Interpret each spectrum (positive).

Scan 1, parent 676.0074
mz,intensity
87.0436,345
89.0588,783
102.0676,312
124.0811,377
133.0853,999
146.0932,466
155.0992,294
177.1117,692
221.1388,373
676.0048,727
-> Fragments with one fitting formula: 89.0588 C4H9O2+, 87.0436 C4H7O2+. Commonly read as 89.0588 (polyethylene glycol unit), though other structures fit. Observed at 4.8 min.

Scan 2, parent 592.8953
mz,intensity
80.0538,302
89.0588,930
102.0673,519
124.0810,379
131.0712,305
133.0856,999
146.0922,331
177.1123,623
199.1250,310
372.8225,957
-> Likely inorganic or metal-containing ion. A better scan would help confirm this. Observed at 4.8 min.

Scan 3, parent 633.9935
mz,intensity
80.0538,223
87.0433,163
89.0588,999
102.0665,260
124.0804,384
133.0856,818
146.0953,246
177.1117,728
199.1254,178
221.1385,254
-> Fragments with one fitting formula: 89.0588 C4H9O2+, 87.0433 C4H7O2+. Commonly read as 89.0588 (polyethylene glycol unit), though other structures fit. Observed at 4.8 min.

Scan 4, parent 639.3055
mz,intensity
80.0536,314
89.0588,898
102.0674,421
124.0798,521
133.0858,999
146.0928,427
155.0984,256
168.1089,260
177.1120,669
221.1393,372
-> Fragments with one fitting formula: 89.0588 C4H9O2+. Commonly read as 89.0588 (polyethylene glycol unit), though other structures fit. Observed at 4.8 min.

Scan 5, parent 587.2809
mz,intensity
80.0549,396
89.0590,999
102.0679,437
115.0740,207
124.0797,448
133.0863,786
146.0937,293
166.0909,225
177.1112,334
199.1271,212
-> Fragments with one fitting formula: 89.0590 C4H9O2+. Commonly read as 89.0590 (polyethylene glycol unit), though other structures fit. Observed at 4.8 min.

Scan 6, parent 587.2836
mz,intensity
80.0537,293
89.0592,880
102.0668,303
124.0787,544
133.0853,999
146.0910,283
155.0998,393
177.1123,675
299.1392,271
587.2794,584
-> Fragments with one fitting formula: 89.0592 C4H9O2+. Commonly read as 89.0592 (polyethylene glycol unit), though other structures fit. Observed at 4.9 min.

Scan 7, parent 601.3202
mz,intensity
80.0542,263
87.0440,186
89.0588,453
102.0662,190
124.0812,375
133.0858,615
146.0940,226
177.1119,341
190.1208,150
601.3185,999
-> Fragments with one fitting formula: 89.0588 C4H9O2+, 87.0440 C4H7O2+. Commonly read as 89.0588 (polyethylene glycol unit), though other structures fit. Observed at 4.9 min.

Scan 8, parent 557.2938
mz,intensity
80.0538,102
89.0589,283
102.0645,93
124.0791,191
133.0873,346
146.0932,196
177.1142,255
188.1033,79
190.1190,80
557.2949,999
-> Fragments with one fitting formula: 89.0589 C4H9O2+. Commonly read as 89.0589 (polyethylene glycol unit), though other structures fit. Observed at 4.9 min.

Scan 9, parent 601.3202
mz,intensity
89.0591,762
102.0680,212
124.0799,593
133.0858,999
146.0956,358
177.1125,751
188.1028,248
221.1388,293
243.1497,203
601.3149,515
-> Fragments with one fitting formula: 146.0956 C10H12N+, 89.0591 C4H9O2+. Commonly read as 89.0591 (polyethylene glycol unit), though other structures fit. Observed at 4.9 min.

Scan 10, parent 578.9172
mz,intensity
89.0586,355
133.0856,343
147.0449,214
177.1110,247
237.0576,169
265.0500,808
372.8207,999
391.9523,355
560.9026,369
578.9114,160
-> Fragments with one fitting formula: 89.0586 C4H9O2+. Commonly read as 89.0586 (polyethylene glycol unit), though other structures fit. Observed at 4.9 min.

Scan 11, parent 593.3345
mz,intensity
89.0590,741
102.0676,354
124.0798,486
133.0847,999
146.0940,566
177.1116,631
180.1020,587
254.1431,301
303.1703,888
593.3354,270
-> C33H45N4O6+; most likely C33H44N4O6 as [M+H]+. No structure assigned. A better scan would help confirm this. Observed at 4.9 min.
Peak assignments: 180.1020: C10H14NO2+ | 303.1703: C17H23N2O3+ | 593.3354: precursor
Possible structures for C33H44N4O6 [M+H]+ (probability): Urobilinogen, CCC1=C(C)C(Cc2[nH]c(Cc3[nH]c(CC4NC(=O)C(C)=C4CC)c(C)c3CCC(=O)O)c(CCC(=O)O)c2C)NC1=O, p=0.38 | CCC1=C(C)C(Cc2[nH]c(Cc3[nH]c(CC4NC(=O)C(CC)=C4C)c(C)c3CCC(=O)O)c(CCC(=O)O)c2C)NC1=O, p=0.03 | CCC1=C(C)C(Cc2[nH]c(Cc3[nH]c(C=C4NC(=O)C(C)C4CC)c(C)c3CCC(=O)O)c(CCC(=O)O)c2C)NC1=O, p=0.03 | other, p=0.56

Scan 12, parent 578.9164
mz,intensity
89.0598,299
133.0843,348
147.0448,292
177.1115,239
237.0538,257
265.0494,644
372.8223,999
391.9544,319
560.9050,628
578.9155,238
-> Mass differences fit H2O to 560.9050. Fragments with one fitting formula: 89.0598 C4H9O2+. Commonly read as 89.0598 (polyethylene glycol unit), though other structures fit. Observed at 4.9 min.

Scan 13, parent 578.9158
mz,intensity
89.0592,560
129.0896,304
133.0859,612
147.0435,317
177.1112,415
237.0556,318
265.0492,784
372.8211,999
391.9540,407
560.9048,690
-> Mass differences fit H2O to 560.9048. Fragments with one fitting formula: 89.0592 C4H9O2+. Commonly read as 89.0592 (polyethylene glycol unit), though other structures fit. Observed at 4.9 min.

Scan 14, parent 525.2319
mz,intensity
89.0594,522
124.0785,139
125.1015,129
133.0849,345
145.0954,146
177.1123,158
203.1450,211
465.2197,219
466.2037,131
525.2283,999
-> Ion formula probably C24H38NaO11+. A better scan would help confirm this. Observed at 4.9 min.

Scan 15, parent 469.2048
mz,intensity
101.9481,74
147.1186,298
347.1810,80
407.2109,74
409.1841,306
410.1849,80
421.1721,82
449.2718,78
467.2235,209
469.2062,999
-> Mass differences fit C2H4O2 to 409.1841. Observed at 5.0 min.

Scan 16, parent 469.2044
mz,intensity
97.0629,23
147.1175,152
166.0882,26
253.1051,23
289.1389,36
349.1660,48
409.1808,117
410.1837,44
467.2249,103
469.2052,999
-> Ion formula probably C21H34NaO10+. Observed at 5.0 min.
Peak assignments: 97.0629: C4H10NaO+ | 147.1175: C11H15+ | 289.1389: C15H22NaO4+ | 349.1660: C19H25O6+ | 409.1808: C19H30NaO8+ | 469.2052: precursor

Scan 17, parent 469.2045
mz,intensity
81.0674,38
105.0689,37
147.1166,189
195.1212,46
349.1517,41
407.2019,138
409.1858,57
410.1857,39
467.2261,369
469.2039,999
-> Ion formula probably C21H34NaO10+. Observed at 5.0 min.
Peak assignments: 105.0689: C8H9+ | 147.1166: C11H15+ | 195.1212: C8H19O5+ | 407.2019: C20H32NaO7+ | 409.1858: C21H29O8+ | 469.2039: precursor

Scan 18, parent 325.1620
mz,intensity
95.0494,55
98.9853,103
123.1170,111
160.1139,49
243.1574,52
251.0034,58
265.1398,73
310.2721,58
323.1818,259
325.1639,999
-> Ion formula probably C15H26NaO6+. A better scan would help confirm this. Observed at 5.1 min.

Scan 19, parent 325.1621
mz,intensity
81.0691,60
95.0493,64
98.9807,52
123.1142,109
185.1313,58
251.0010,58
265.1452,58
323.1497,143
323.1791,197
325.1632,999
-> Ion formula probably C15H26NaO6+. A better scan would help confirm this. Observed at 5.1 min.

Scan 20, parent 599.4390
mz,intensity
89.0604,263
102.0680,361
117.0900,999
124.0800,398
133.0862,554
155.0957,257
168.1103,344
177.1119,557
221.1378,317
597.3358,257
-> Composition C30H63O11+; not identified further. A better scan would help confirm this. Some main peaks are unassigned, so the spectrum may be mixed. Observed at 5.1 min.

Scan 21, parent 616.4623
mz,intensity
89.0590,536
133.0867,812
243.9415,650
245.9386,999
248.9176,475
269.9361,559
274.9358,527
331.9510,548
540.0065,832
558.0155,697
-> Ion formula probably C30H66NO11+. A better scan would help confirm this. Some main peaks are unassigned, so the spectrum may be mixed. Observed at 5.1 min.

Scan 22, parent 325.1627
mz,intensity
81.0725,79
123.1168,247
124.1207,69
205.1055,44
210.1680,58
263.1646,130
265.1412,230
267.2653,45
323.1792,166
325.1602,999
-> Ion formula probably C15H26NaO6+. Observed at 5.1 min.

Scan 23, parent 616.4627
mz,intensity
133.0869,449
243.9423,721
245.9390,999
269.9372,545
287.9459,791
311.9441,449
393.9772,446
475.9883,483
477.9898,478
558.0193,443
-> Ion formula probably C30H66NO11+. Some main peaks are unassigned, so the spectrum may be mixed. Observed at 5.1 min.

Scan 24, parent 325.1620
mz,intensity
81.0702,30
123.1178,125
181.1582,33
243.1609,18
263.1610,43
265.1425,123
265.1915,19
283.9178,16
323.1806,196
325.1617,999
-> Ion formula probably C15H26NaO6+. A better scan would help confirm this. Observed at 5.1 min.

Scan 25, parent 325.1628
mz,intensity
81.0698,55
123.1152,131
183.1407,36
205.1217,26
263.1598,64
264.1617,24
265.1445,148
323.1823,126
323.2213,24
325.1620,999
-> Fragments with one fitting formula: 81.0698 C6H9+. Observed at 5.2 min.

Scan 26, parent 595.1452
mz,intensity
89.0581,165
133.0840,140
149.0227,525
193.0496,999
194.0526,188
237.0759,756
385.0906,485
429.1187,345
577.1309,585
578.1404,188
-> [M+H]+ of C30H26O13; best candidate, uncertain: O=C(O)c1ccc(C(=O)OCCOC(=O)c2ccc(C(=O)OCCOC(=O)c3ccc(C(=O)OCCO)cc3)cc2)cc1. Observed at 5.2 min.
Peak assignments: 149.0227: C8H5O3+ | 193.0496: C10H9O4+ | 237.0759: C12H13O5+ | 385.0906: C20H17O8+ | 429.1187: C22H21O9+ | 577.1309: C30H25O12+ | 578.1404: C30H26O12+•
Possible structures for C30H26O13 [M+H]+ (probability): O=C(O)c1ccc(C(=O)OCCOC(=O)c2ccc(C(=O)OCCOC(=O)c3ccc(C(=O)OCCO)cc3)cc2)cc1, p=0.59 | other, p=0.41

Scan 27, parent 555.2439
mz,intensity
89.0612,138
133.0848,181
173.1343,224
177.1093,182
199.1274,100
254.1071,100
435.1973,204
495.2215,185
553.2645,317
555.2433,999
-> Ion formula probably C25H40NaO12+. A better scan would help confirm this. Observed at 5.2 min.

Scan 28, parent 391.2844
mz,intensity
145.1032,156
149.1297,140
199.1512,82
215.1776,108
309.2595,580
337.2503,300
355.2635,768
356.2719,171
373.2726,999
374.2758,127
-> [M+H]+ of C24H38O4; best candidate, uncertain: 12-Ketolithocholic acid, CC(CCC(=O)O)C1CCC2C3CCC4CC(O)CCC4(C)C3CC(=O)C12C. Class: Steroids and steroid derivatives. Observed at 5.2 min.
Peak assignments: 215.1776: C16H23+ | 337.2503: C24H33O+ | 355.2635: C24H35O2+ | 356.2719: C24H36O2+• | 373.2726: C24H37O3+
Possible structures for C24H38O4 [M+H]+ (probability): 12-Ketolithocholic acid, CC(CCC(=O)O)C1CCC2C3CCC4CC(O)CCC4(C)C3CC(=O)C12C, p=0.58 | CC(CCC(=O)O)C1CCC2C3CCC4CCCCC4(C)C3C(=O)C(O)C12C, p=0.07 | 3beta-Hydroxy-11-oxo-5beta-cholan-24-oic Acid, CC(CCC(=O)O)C1CCC2C3CCC4CC(O)CCC4(C)C3C(=O)CC12C, p=0.04 | 3a,7k-chenodeoxy-cholic-acid, CC(CCC(=O)O)C1CCC2C3C(=O)CC4CC(O)CCC4(C)C3CCC12C, p=0.04 | 7beta-Hydroxy-12-oxo-5beta-cholan-24-oic Acid, CC(CCC(=O)O)C1CCC2C3C(O)CC4CCCCC4(C)C3CC(=O)C12C, p=0.04 | other, p=0.23

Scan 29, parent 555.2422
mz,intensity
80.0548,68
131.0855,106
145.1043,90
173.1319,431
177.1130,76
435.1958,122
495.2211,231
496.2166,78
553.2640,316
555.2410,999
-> Ion formula probably C25H40NaO12+. A better scan would help confirm this. Observed at 5.2 min.
Peak assignments: 131.0855: C10H11+ | 173.1319: C13H17+ | 435.1958: C21H32NaO8+ | 555.2410: precursor

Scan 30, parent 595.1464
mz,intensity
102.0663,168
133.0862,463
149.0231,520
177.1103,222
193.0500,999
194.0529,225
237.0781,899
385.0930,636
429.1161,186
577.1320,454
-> [M+H]+ of C30H26O13; a weak lead is O=C(O)c1ccc(C(=O)OCCOC(=O)c2ccc(C(=O)OCCOC(=O)c3ccc(C(=O)OCCO)cc3)cc2)cc1 or something close to it. Class: Carboxylic acids and derivatives. Observed at 5.2 min.
Peak assignments: 149.0231: C8H5O3+ | 193.0500: C10H9O4+ | 385.0930: C20H17O8+ | 429.1161: C22H21O9+ | 577.1320: C30H25O12+
Possible structures for C30H26O13 [M+H]+ (probability): O=C(O)c1ccc(C(=O)OCCOC(=O)c2ccc(C(=O)OCCOC(=O)c3ccc(C(=O)OCCO)cc3)cc2)cc1, p=0.33 | other, p=0.67

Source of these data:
Organism or sample type: Homo sapiens
Acquired on: maXis
Study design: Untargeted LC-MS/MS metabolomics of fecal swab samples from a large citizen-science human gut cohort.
Clinical group: unhealthy (not otherwise specified)
Material: feces
Extract: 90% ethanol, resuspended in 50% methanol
Dataset: AmericanGut3K dataset
Tags: Fecal
